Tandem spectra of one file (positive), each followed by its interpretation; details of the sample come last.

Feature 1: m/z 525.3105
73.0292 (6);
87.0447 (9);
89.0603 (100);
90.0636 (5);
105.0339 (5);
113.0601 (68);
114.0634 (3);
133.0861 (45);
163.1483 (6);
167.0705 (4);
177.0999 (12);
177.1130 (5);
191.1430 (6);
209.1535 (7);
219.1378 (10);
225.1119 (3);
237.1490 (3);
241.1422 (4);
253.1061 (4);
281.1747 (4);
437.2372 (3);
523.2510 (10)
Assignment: Small ions: 113.0601 C6H9O2+, 89.0603 C4H9O2+, 87.0447 C4H7O2+, 73.0292 C3H5O2+. Possible markers: 89.0603 (polyethylene glycol unit). Observed at 10.8 min.

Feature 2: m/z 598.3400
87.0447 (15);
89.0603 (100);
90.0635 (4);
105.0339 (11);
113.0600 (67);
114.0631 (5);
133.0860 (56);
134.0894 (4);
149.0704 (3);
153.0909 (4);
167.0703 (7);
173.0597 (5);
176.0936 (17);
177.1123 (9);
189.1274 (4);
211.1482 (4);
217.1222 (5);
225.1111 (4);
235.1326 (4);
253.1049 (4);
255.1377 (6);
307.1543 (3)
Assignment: Small ions: 113.0600 C6H9O2+, 89.0603 C4H9O2+, 87.0447 C4H7O2+. Possible markers: 89.0603 (polyethylene glycol unit). Observed at 10.7 min.

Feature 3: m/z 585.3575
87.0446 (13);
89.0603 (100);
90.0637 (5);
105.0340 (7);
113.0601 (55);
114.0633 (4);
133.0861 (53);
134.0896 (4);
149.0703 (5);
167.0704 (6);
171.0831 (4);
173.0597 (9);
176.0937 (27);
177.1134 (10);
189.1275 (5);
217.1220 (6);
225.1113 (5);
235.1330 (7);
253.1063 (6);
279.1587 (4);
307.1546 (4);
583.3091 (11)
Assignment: Small ions: 113.0601 C6H9O2+, 89.0603 C4H9O2+, 87.0446 C4H7O2+. Possible markers: 89.0603 (polyethylene glycol unit). Observed at 10.7 min.

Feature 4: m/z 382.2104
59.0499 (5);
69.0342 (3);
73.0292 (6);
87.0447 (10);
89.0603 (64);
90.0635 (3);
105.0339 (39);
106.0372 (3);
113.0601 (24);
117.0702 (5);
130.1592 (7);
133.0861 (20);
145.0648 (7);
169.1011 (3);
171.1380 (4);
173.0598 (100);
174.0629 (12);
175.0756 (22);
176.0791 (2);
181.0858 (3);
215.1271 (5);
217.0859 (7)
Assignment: Small ions: 130.1592 C8H20N+, 113.0601 C6H9O2+, 89.0603 C4H9O2+, 87.0447 C4H7O2+, 73.0292 C3H5O2+, 59.0499 C3H7O+. Possible markers: 89.0603 (polyethylene glycol unit). Observed at 10.7 min.

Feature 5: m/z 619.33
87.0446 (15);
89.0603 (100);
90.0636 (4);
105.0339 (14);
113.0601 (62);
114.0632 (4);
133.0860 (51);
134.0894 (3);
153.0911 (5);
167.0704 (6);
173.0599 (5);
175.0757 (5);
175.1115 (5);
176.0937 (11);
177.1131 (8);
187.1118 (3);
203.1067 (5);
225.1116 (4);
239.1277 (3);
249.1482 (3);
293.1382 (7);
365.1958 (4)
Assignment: Small ions: 113.0601 C6H9O2+, 89.0603 C4H9O2+, 87.0446 C4H7O2+. Possible markers: 89.0603 (polyethylene glycol unit). Observed at 10.8 min.

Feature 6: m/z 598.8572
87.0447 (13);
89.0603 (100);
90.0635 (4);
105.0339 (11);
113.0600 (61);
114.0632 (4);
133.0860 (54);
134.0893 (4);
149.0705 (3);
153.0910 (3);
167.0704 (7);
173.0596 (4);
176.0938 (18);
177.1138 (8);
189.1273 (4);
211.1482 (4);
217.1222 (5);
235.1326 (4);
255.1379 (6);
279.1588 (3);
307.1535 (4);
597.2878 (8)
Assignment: Small ions: 113.0600 C6H9O2+, 89.0603 C4H9O2+, 87.0447 C4H7O2+. Possible markers: 89.0603 (polyethylene glycol unit). Observed at 10.7 min.

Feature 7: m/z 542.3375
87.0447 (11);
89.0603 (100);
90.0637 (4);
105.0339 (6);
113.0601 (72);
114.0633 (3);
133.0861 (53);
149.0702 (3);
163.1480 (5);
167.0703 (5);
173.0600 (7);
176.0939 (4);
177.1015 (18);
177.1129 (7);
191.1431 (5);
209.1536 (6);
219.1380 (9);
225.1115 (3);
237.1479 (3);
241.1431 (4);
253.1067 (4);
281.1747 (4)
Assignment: Small ions: 113.0601 C6H9O2+, 89.0603 C4H9O2+, 87.0447 C4H7O2+. Possible markers: 89.0603 (polyethylene glycol unit). Observed at 10.8 min.

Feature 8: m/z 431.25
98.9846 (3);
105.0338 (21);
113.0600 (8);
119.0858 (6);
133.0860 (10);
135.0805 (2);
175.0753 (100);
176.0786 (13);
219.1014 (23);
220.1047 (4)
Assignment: Small ions: 119.0858 C9H11+, 113.0600 C6H9O2+. Observed at 10.8 min.

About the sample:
Organism or sample type: Theonella swinhoei
Instrument: Q Exactive
Preparation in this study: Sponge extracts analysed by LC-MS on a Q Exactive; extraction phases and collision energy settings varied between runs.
Dataset: Theonella swinhoei (white chemotype)
Repository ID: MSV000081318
